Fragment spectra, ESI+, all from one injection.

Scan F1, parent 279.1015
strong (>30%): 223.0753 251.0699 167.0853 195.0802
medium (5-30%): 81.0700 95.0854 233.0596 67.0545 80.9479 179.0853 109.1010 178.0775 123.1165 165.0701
Likely formula C18H14O3 ([M+H]+, ion C18H15O3+). Retention time: 380 s.
Peak assignments: 251.0699 = C16H11O3+; 233.0596 = C16H9O2+; 223.0753 = C15H11O2+; 195.0802 = C14H11O+; 179.0853 = C14H11+; 167.0853 = C13H11+; 165.0701 = C13H9+; 81.0700 = C6H9+; 67.0545 = C5H7+
Chance of each structure for C18H14O3 [M+H]+: 2-ethoxy-3-phenylnaphthalene-1,4-dione, CCOC1=C(c2ccccc2)C(=O)c2ccccc2C1=O (0.35); 2-ethoxy-6-phenylnaphthalene-1,4-dione, CCOC1=CC(=O)c2cc(-c3ccccc3)ccc2C1=O (0.05); something else (0.60)

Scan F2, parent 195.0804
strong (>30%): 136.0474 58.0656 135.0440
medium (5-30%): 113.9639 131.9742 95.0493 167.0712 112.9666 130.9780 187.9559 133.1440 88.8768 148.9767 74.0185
Low-mass fragments fit 58.0656 C3H8N+. Retention time: 380 s.

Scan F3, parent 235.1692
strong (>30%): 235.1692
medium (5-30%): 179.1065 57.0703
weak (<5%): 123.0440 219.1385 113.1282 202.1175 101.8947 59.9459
[M+H]+ of C15H22O2, probably 3,5-Ditert-butyl-4-hydroxybenzaldehyde, CC(C)(C)c1cc(C=O)cc(C(C)(C)C)c1O. Retention time: 381 s.
Peak assignments: 235.1692 = precursor; 179.1065 = C11H15O2+ (piece *c1cc(C=O)cc(C(C)(C)C)c1O); 123.0440 = C7H7O2+; 57.0703 = C4H9+ (piece *C(C)(C)C)
Chance of each structure for C15H22O2 [M+H]+: 3,5-Ditert-butyl-4-hydroxybenzaldehyde, CC(C)(C)c1cc(C=O)cc(C(C)(C)C)c1O (0.88); 3,5-Di-tert-butylsalicylaldehyde, CC(C)(C)c1cc(C=O)c(O)c(C(C)(C)C)c1 (0.06); something else (0.06)

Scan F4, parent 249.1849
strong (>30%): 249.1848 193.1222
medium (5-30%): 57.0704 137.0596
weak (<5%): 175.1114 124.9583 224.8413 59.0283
[M+H]+ of C16H24O2, probably 3',5'-Bis(tert-butyl)-4'-hydroxyacetophenone, CC(=O)c1cc(C(C)(C)C)c(O)c(C(C)(C)C)c1. Retention time: 381 s.
Peak assignments: 249.1848 = precursor; 193.1222 = C12H17O2+ (piece *c1cc(C(C)=O)cc(C(C)(C)C)c1O); 137.0596 = C8H9O2+; 57.0704 = C4H9+ (piece *C(C)(C)C)
Chance of each structure for C16H24O2 [M+H]+: 3',5'-Bis(tert-butyl)-4'-hydroxyacetophenone, CC(=O)c1cc(C(C)(C)C)c(O)c(C(C)(C)C)c1 (0.76); 1-(3,5-ditert-butyl-2-hydroxyphenyl)ethanone, CC(=O)c1cc(C(C)(C)C)cc(C(C)(C)C)c1O (0.03); 7-tert-butyl-2,2,8-trimethyl-3,4-dihydrochromen-6-ol, Cc1c2c(cc(O)c1C(C)(C)C)CCC(C)(C)O2 (0.03); something else (0.18)

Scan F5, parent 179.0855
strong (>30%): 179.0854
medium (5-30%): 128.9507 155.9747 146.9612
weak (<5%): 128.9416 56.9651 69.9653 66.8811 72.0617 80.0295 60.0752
Composition C14H11+; not identified further. May be an in-source fragment. Retention time: 382 s.

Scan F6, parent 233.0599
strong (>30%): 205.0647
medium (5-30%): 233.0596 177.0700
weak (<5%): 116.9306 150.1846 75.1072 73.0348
Best ion formula, uncertain: C16H9O2+. Retention time: 384 s.
Peak assignments: 233.0596 = precursor; 205.0647 = C15H9O+; 177.0700 = C14H9+
Chance of each structure for C16H8O2 [M+H]+: Pyrene-1,6-dione, O=C1C=Cc2ccc3c4c(ccc1c24)C=CC3=O (0.26); acephenanthrylene-4,5-dione, O=C1C(=O)c2cc3ccccc3c3cccc1c23 (0.09); aceanthrylene-1,2-dione, O=C1C(=O)c2c3ccccc3cc3cccc1c23 (0.06); something else (0.59)

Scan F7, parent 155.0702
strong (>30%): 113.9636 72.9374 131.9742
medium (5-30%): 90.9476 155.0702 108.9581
Composition C8H11O3+; not identified further. Some main peaks are unassigned, so the spectrum may be mixed. Retention time: 385 s.

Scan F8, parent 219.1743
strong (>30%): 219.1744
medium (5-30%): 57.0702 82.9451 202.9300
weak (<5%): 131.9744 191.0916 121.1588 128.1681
Best ion formula, uncertain: C15H23O+. Retention time: 394 s.

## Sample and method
Acquired on: Q Exactive
Run type: blank
Method: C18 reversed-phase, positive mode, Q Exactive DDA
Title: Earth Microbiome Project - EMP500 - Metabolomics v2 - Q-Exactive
